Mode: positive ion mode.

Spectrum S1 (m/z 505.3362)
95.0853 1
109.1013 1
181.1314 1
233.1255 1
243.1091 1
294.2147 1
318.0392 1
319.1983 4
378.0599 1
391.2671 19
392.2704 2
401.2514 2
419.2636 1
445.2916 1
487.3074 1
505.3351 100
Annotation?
Ion formula probably C25H46N4NaO5+. Confidence 0.56. Retention time: 283 s.
Peak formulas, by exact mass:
233.1255 C11H18N2NaO2+
294.2147 C14H29N3NaO2+
319.1983 C16H28N2NaO3+
391.2671 C19H36N4NaO3+
401.2514 C20H34N4NaO3+
505.3351 C25H46N4NaO5+ precursor

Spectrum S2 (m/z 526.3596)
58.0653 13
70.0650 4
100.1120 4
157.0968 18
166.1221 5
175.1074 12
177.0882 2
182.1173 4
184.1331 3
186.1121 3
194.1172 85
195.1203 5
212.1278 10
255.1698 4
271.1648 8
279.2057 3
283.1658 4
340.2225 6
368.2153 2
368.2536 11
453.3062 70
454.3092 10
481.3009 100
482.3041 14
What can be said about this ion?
Losses from the precursor: C2H7N to 481.3009. Fragments with one fitting formula: 157.0968 C7H13N2O2+, 58.0653 C3H8N+. Retention time: 288 s.

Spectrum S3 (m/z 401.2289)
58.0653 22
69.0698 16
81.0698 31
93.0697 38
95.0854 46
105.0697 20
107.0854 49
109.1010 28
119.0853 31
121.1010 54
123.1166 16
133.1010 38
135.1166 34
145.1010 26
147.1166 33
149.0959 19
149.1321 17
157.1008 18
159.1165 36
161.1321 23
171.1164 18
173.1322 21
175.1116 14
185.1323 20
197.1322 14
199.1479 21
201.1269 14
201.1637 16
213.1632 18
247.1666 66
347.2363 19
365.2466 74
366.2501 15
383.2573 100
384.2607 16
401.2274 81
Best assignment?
C22H34NaO5+; most likely C22H34O5 as [M+Na]+. No structure assigned. Confidence 0.92. Retention time: 287 s.
Peak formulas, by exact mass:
69.0698 C5H9+
81.0698 C6H9+
93.0697 C7H9+
95.0854 C7H11+
105.0697 C8H9+
107.0854 C8H11+
109.1010 C8H13+
119.0853 C9H11+
121.1010 C9H13+
123.1166 C9H15+
133.1010 C10H13+
135.1166 C10H15+
145.1010 C11H13+
147.1166 C11H15+
149.0959 C10H13O+
149.1321 C11H17+
157.1008 C12H13+
159.1165 C12H15+
161.1321 C12H17+
171.1164 C13H15+
173.1322 C13H17+
175.1116 C12H15O+
185.1323 C14H17+
197.1322 C15H17+
199.1479 C15H19+
201.1269 C14H17O+
201.1637 C15H21+
213.1632 C16H21+
247.1666 C14H24NaO2+
401.2274 C22H34NaO5+ precursor

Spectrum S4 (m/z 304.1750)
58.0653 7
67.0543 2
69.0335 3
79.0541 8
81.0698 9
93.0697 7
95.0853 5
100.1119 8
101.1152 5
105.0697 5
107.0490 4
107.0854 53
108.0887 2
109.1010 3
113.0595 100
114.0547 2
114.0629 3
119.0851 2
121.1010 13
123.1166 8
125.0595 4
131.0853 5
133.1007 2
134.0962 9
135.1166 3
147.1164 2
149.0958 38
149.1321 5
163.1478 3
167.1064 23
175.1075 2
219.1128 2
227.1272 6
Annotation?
Ion formula probably C14H26NO6+. Confidence 0.86. Retention time: 281 s.
Possible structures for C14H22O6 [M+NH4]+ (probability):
C=C(C)C(=O)OCCOCCOCCOC(=O)C(=C)C: 30%
CC(=O)OCC1OC(CC=O)C(C)C(C)C1OC(C)=O: 5%
C=C(C)C(=O)OCCOC(C)OCCOC(=O)C(=C)C: 3%
none of these: 62%
Peak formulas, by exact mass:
58.0653 C3H8N+
79.0541 C6H7+
81.0698 C6H9+
93.0697 C7H9+
95.0853 C7H11+
100.1119 C6H14N+
105.0697 C8H9+
107.0490 C7H7O+
107.0854 C8H11+
113.0595 C6H9O2+
121.1010 C9H13+
123.1166 C9H15+
131.0853 C10H11+
134.0962 C9H12N+
149.0958 C10H13O+
149.1321 C11H17+
167.1064 C10H15O2+
227.1272 C12H19O4+ (C2H7NO2 lost)

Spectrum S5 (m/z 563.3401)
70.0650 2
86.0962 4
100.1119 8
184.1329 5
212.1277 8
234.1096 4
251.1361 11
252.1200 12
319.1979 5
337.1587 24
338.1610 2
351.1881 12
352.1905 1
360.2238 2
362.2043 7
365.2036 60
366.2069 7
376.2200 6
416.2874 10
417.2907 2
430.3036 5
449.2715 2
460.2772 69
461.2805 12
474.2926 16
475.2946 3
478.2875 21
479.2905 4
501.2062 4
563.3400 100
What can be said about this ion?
C27H48N4NaO7+; most likely C27H48N4O7 as [M+Na]+. No structure assigned. Confidence 0.80. Retention time: 285 s.
Peak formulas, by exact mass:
86.0962 C5H12N+
100.1119 C6H14N+
184.1329 C10H18NO2+
212.1277 C11H18NO3+
234.1096 C11H17NNaO3+
251.1361 C11H20N2NaO3+
252.1200 C11H19NNaO4+
362.2043 C17H29N3NaO4+
376.2200 C18H31N3NaO4+
416.2874 C22H39N3NaO3+
430.3036 C23H41N3NaO3+
460.2772 C23H39N3NaO5+
474.2926 C24H41N3NaO5+ (C3H7NO2 lost)
478.2875 C23H41N3NaO6+ (C4H7NO lost)
563.3400 C27H48N4NaO7+ precursor

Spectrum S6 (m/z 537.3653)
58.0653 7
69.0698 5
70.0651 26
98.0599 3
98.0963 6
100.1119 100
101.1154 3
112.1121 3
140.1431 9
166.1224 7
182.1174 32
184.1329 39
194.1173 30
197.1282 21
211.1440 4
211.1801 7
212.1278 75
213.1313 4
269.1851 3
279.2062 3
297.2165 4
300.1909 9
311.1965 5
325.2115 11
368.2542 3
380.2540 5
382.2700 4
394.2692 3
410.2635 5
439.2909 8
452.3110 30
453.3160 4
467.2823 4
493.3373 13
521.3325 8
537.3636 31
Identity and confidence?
C28H49N4O6+; most likely C28H48N4O6 as [M+H]+. No structure assigned. Likely class: Peptidomimetics. Confidence 0.89. Retention time: 292 s.
Peak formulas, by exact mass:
58.0653 C3H8N+
69.0698 C5H9+
70.0651 C4H8N+
98.0963 C6H12N+
100.1119 C6H14N+
140.1431 C9H18N+
166.1224 C10H16NO+
182.1174 C10H16NO2+
184.1329 C10H18NO2+
194.1173 C11H16NO2+
197.1282 C10H17N2O2+
211.1440 C11H19N2O2+
211.1801 C12H23N2O+
212.1278 C11H18NO3+
297.2165 C16H29N2O3+
300.1909 C14H26N3O4+
311.1965 C16H27N2O4+
325.2115 C17H29N2O4+
380.2540 C20H34N3O4+
382.2700 C20H36N3O4+
410.2635 C21H36N3O5+
439.2909 C22H39N4O5+ (C6H10O lost)
452.3110 C24H42N3O5+ (C4H7NO lost)
493.3373 C26H45N4O5+ (C2H4O lost)
521.3325 C27H45N4O6+ (CH4 lost)
537.3636 C28H49N4O6+ precursor

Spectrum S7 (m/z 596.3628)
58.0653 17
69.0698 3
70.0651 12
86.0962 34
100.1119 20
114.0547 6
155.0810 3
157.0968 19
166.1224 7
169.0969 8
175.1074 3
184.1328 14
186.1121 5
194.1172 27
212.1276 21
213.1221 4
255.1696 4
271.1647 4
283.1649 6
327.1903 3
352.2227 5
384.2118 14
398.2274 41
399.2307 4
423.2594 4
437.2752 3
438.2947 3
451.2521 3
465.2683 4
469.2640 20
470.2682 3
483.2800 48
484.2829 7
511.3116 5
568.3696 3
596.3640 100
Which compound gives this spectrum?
[M+H]+ of C29H49N5O8; probably Destruxin F, CCC(C)C1NC(=O)C2CCCN2C(=O)C(CC(C)O)OC(=O)CCNC(=O)C(C)N(C)C(=O)C(C(C)C)N(C)C1=O or a near isomer. Likely class: Peptidomimetics. Confidence 0.78. Retention time: 278 s.
Peak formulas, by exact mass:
58.0653 C3H8N+
69.0698 C5H9+
70.0651 C4H8N+
86.0962 C5H12N+
100.1119 C6H14N+
114.0547 C5H8NO2+
155.0810 C7H11N2O2+
157.0968 C7H13N2O2+
166.1224 C10H16NO+
169.0969 C8H13N2O2+
175.1074 C7H15N2O3+
184.1328 C10H18NO2+
186.1121 C9H16NO3+
194.1172 C11H16NO2+
212.1276 C11H18NO3+
213.1221 C10H17N2O3+
255.1696 C13H23N2O3+
271.1647 C13H23N2O4+
283.1649 C14H23N2O4+
327.1903 C16H27N2O5+
352.2227 C18H30N3O4+
384.2118 C18H30N3O6+
398.2274 C19H32N3O6+
423.2594 C21H35N4O5+
437.2752 C22H37N4O5+
438.2947 C23H40N3O5+
465.2683 C23H37N4O6+
469.2640 C22H37N4O7+
483.2800 C23H39N4O7+
511.3116 C25H43N4O7+ (C4H7NO lost)
568.3696 C28H50N5O7+ (CO lost)
596.3640 C29H50N5O8+ precursor

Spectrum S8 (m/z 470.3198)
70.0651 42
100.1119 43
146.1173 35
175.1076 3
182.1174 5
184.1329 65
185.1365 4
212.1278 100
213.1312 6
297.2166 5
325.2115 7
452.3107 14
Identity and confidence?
C24H44N3O6+; most likely C24H43N3O6 as [M+H]+. No structure assigned. Likely class: Carboxylic acids and derivatives. Confidence 0.81. Retention time: 289 s.
Peak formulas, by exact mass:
70.0651 C4H8N+
100.1119 C6H14N+
146.1173 C7H16NO2+
182.1174 C10H16NO2+
184.1329 C10H18NO2+
212.1278 C11H18NO3+
297.2166 C16H29N2O3+
325.2115 C17H29N2O4+
452.3107 C24H42N3O5+ (H2O lost)

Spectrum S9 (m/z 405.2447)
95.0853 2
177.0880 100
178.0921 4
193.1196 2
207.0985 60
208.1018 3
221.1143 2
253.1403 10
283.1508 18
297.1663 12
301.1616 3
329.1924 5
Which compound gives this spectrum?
[M+H]+ of C16H32N6O6, probably CCOCN(COC)c1nc(N(COC)COC)nc(N(COC)COC)n1. Likely class: Organonitrogen compounds. Confidence 0.72. Retention time: 285 s.
Possible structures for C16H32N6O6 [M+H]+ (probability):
CCOCN(COC)c1nc(N(COC)COC)nc(N(COC)COC)n1: 72%
none of these: 28%
Peak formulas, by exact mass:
177.0880 C7H9N6+
207.0985 C8H11N6O+
329.1924 C13H25N6O4+ (C3H8O2 lost)

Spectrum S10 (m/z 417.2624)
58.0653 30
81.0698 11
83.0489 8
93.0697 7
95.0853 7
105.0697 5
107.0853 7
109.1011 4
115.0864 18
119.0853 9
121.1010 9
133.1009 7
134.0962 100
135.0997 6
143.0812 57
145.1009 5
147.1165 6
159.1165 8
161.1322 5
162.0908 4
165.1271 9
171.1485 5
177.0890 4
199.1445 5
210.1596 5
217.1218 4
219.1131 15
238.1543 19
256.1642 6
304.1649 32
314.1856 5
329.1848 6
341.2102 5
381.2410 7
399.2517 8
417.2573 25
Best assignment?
Ion formula C25H37O5+; adduct and structure open. A better scan would help confirm this. Some main peaks are unassigned, so the spectrum may be mixed. Retention time: 283 s.

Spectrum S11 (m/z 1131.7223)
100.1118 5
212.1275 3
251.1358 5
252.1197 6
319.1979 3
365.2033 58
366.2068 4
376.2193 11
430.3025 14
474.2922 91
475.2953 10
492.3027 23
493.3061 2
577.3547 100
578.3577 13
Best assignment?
Ion formula C56H100N8NaO14+; adduct and structure open. Likely class: Carboxylic acids and derivatives. Confidence 0.94. Retention time: 288 s.
Peak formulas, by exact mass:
100.1118 C6H14N+

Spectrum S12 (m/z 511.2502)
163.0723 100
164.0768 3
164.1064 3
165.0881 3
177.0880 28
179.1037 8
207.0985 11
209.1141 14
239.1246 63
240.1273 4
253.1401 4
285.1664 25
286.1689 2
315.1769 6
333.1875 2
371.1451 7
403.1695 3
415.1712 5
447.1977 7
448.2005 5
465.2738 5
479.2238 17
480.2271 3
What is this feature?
Losses from the precursor: CH4O to 479.2238. Retention time: 284 s.

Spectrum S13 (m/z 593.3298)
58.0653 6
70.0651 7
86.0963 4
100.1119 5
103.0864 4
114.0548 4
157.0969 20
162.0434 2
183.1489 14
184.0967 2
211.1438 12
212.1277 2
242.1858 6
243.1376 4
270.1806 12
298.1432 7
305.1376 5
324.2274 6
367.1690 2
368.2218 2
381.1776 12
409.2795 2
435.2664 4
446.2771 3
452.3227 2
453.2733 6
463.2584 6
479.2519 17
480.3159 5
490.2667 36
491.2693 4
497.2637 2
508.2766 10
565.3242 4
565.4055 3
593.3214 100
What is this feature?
Fragments with one fitting formula: 157.0969 C7H13N2O2+, 114.0548 C5H8NO2+, 103.0864 C4H11N2O+, 100.1119 C6H14N+, 86.0963 C5H12N+, 70.0651 C4H8N+, 58.0653 C3H8N+. Retention time: 290 s.

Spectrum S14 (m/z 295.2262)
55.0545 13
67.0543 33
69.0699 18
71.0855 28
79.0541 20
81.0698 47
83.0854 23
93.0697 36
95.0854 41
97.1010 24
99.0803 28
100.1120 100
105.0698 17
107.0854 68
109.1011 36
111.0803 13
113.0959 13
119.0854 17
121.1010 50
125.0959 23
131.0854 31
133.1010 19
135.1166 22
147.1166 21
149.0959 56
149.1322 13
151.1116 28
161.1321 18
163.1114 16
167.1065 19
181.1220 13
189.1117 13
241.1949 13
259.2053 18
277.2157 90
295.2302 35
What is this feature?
Ion formula C18H31O3+; adduct and structure open. Confidence 1.00. Retention time: 279 s.
Peak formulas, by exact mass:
55.0545 C4H7+
67.0543 C5H7+
69.0699 C5H9+
71.0855 C5H11+
79.0541 C6H7+
81.0698 C6H9+
83.0854 C6H11+
93.0697 C7H9+
95.0854 C7H11+
97.1010 C7H13+
99.0803 C6H11O+
105.0698 C8H9+
107.0854 C8H11+
109.1011 C8H13+
111.0803 C7H11O+
113.0959 C7H13O+
119.0854 C9H11+
121.1010 C9H13+
125.0959 C8H13O+
131.0854 C10H11+
133.1010 C10H13+
135.1166 C10H15+
147.1166 C11H15+
149.0959 C10H13O+
149.1322 C11H17+
151.1116 C10H15O+
161.1321 C12H17+
163.1114 C11H15O+
167.1065 C10H15O2+
181.1220 C11H17O2+
241.1949 C18H25+ (3 H2O lost)
259.2053 C18H27O+ (2 H2O lost)
277.2157 C18H29O2+ (H2O lost)

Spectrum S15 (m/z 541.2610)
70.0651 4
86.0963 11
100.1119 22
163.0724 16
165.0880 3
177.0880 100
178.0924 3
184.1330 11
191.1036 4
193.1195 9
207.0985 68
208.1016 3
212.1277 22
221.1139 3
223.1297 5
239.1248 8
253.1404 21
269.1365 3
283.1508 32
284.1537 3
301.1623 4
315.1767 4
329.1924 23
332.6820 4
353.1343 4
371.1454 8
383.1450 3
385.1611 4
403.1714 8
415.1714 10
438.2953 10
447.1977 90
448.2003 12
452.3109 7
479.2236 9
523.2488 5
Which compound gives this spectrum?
Fragments with one fitting formula: 100.1119 C6H14N+, 86.0963 C5H12N+. Retention time: 282 s.

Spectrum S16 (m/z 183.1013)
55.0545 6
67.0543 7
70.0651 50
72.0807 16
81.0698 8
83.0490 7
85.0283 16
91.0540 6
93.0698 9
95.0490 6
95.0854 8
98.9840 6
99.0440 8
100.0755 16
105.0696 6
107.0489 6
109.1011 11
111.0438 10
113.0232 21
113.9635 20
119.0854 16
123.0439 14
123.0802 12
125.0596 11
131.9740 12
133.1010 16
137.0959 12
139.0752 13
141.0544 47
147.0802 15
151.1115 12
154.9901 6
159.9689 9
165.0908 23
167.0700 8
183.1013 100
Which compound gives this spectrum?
Losses from the precursor: H2O to 165.0908, 2 H2O to 147.0802, C3H6 to 141.0544, CH2O2 + H2O to 119.0854. Fragments with one fitting formula: 151.1115 C10H15O+, 141.0544 C7H9O3+, 139.0752 C8H11O2+, 137.0959 C9H13O+, 133.1010 C10H13+, 125.0596 C7H9O2+, 123.0802 C8H11O+, 123.0439 C7H7O2+, 119.0854 C9H11+, 113.0232 C5H5O3+, 111.0438 C6H7O2+, 109.1011 C8H13+, 107.0489 C7H7O+, 105.0696 C8H9+, 99.0440 C5H7O2+, 95.0854 C7H11+, 95.0490 C6H7O+, 93.0698 C7H9+, 91.0540 C7H7+, 85.0283 C4H5O2+, 83.0490 C5H7O+, 81.0698 C6H9+, 72.0807 C4H10N+, 67.0543 C5H7+, 55.0545 C4H7+. Retention time: 292 s.

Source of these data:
Organism or sample type: Alternaria
Acquired on: Q Exactive
Study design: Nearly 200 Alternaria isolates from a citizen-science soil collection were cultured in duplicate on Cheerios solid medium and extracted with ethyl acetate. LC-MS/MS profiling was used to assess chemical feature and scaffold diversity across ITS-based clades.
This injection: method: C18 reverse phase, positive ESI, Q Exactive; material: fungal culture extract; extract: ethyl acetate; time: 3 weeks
Dataset: Chemical and Genetic Fungal Diversity
